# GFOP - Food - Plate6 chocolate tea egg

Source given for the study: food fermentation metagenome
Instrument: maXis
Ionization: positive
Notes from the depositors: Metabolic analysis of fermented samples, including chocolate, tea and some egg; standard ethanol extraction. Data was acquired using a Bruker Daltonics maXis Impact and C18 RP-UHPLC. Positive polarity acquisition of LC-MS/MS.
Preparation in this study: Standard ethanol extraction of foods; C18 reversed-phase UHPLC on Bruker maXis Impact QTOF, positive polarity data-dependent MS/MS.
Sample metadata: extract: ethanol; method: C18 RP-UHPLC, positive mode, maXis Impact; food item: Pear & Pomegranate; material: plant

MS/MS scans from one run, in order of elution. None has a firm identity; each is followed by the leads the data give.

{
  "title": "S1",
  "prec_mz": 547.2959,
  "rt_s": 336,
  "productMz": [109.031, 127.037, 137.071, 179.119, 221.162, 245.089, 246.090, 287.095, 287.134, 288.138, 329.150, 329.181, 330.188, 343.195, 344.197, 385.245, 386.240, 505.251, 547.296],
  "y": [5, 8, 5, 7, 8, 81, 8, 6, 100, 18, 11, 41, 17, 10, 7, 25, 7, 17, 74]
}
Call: Precursor loses C3H6 to 505.251, C6H10O5 to 385.245.

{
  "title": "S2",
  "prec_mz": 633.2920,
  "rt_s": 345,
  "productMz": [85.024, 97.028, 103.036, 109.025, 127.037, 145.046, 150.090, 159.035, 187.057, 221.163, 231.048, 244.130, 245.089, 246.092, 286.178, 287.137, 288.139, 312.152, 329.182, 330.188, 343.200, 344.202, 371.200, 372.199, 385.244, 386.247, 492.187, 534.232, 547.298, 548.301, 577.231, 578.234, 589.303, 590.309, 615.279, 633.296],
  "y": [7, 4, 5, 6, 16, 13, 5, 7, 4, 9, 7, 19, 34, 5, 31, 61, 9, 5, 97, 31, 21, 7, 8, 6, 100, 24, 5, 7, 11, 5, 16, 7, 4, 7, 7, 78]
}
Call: Ranked ion formulas (unconfirmed): C31H45N4O8S+ (score 0.09, explains 97%); C34H41N4O8+ (score 0.08, explains 94%). Precursor loses C4H8 to 577.231.

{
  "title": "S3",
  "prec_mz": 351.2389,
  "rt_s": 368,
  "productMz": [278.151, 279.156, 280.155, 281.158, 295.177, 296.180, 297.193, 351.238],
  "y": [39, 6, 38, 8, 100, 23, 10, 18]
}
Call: Ranked ion formulas (unconfirmed): C18H31N4O3+ (score 0.24, explains 80%). Precursor loses C4H8 to 295.177.

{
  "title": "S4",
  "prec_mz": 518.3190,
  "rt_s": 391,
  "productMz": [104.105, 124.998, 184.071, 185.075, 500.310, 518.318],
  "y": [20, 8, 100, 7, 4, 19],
  "annotation": ["C5H14NO+", "C2H6O4P+", "C5H15NO4P+", "", "C26H47NO6P+", "precursor"]
}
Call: C26H49NO7P+; most likely C26H48NO7P as [M+H]+. No structure assigned. Class: Glycerophospholipids.

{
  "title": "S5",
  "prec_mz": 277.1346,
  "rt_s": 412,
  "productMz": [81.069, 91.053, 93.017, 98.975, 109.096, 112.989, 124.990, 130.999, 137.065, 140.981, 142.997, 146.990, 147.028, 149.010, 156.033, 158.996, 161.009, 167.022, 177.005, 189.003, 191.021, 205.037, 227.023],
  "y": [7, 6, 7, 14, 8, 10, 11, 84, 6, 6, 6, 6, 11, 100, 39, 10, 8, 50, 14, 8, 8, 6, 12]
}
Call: Likely calcium adduct ion: CaC11H27NO2S+.

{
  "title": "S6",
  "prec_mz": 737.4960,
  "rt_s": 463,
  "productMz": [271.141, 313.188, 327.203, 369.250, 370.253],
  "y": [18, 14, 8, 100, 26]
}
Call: Tentatively 1-tert-butyl-3-[4-phenoxy-2,6-di(propan-2-yl)phenyl]urea, CC(C)c1cc(Oc2ccccc2)cc(C(C)C)c1NC(=O)NC(C)(C)C (C23H32N2O2, [2M+H]+). Another ion of the same compound would help confirm this.

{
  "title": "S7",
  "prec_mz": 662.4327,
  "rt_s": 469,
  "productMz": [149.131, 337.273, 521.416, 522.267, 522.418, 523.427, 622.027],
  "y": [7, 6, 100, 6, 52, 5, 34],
  "annotation": ["C11H17+", "C21H37O3+", "C32H57O5+", "", "", "C32H60O3P+", ""]
}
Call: Best ion formula, uncertain: C34H65NO9P+.

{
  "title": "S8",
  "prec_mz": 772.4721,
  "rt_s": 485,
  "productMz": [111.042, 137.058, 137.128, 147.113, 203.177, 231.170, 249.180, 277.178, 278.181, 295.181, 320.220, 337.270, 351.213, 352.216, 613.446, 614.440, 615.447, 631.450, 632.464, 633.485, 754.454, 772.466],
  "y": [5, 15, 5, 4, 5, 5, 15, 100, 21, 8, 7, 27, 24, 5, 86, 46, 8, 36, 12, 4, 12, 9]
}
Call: Precursor loses H2O to 754.454, C2H8NO4P to 631.450.

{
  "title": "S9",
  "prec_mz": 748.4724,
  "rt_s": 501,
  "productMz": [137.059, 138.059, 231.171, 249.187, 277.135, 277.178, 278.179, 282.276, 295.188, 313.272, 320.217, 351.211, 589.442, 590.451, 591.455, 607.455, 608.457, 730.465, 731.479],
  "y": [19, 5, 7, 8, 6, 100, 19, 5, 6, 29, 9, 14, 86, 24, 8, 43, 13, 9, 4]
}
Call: Ranked ion formulas (unconfirmed): C38H71NO11P+ (score 0.50, explains 97%); C40H66N3O10+ (score 0.09, explains 91%). Precursor loses C2H8NO4P to 607.455.

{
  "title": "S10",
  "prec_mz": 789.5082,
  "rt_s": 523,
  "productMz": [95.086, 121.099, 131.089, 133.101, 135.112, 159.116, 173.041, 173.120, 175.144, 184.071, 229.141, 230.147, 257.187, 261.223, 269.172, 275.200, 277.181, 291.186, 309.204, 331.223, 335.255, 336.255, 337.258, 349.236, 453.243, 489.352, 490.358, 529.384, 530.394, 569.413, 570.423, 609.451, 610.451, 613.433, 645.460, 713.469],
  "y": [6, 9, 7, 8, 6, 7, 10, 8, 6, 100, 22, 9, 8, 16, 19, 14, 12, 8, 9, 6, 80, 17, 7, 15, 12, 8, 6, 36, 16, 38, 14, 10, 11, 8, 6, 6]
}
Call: Fragments with one fitting formula: 95.086 C7H11+.

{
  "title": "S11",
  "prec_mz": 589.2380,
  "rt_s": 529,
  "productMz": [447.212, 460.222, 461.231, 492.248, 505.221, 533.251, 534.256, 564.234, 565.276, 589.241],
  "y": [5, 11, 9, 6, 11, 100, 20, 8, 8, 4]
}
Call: Ranked ion formulas (unconfirmed): C32H38NaO9+ (score 0.10, explains 89%).

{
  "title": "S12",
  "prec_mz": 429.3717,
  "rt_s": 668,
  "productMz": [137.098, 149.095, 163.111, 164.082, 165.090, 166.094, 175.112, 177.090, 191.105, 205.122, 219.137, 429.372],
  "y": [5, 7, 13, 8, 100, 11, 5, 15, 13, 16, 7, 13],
  "annotation": ["", "C10H13O+", "C11H15O+", "", "C10H13O2+", "", "C12H15O+", "C11H13O2+", "C12H15O2+", "C13H17O2+", "C14H19O2+", "precursor"]
}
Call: C29H49O2+; most likely C29H48O2 as [M+H]+. No structure assigned.
Ranked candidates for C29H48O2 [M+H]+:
  0.30 C=C(C)CCCC(C)CCCC(C)CCCC1(C)CCc2c(C)c(O)c(C)c(C)c2O1
  0.03 C=C(C)C(CCC(C)CCCC(C)C)CCC1(C)CCc2c(C)c(O)c(C)c(C)c2O1
  0.67 other

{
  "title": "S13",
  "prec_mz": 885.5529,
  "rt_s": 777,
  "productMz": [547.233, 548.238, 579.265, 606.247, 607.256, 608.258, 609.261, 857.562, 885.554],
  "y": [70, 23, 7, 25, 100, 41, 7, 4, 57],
  "annotation": ["C33H31N4O4+", "", "", "", "C35H35N4O6+", "", "", "C54H73N4O5+", "precursor"]
}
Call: C55H73N4O6+; most likely C55H72N4O6 as [M+H]+. No structure assigned. Class: Tetrapyrroles and derivatives.
Ranked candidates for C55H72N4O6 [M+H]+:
  0.30 C=CC1=C(C)C2=NC1=CC1=NC(=C(CC)C1=CO)C=c1[nH]c3c(c1C)C(=O)C(C(=O)OC)C=3C1=NC(=C2)C(C)C1CCC(=O)OCC=C(C)CCCC(C)CCCC(C)CCCC(C)C
  0.07 C=CC1=C(C)C2=NC1=CC1=NC(=CC3=NC4=C(C5=NC(=C2)C(C)C5CCC(=O)OCC=C(C)CCCC(C)CCCC(C)CCCC(C)C)C(O)(C(=O)OC)C(=O)C4=C3C)C(CC)=C1C
  0.04 C=CC1=C2C=C3N=C(C=c4[nH]c5c(c4C)C(=O)C(C(=O)OC)C=5C4=NC(=CC(=N2)C1=CO)C(C)C4CCC(=O)OCC=C(C)CCCC(C)CCCC(C)CCCC(C)C)C(CC)=C3C
  0.59 other
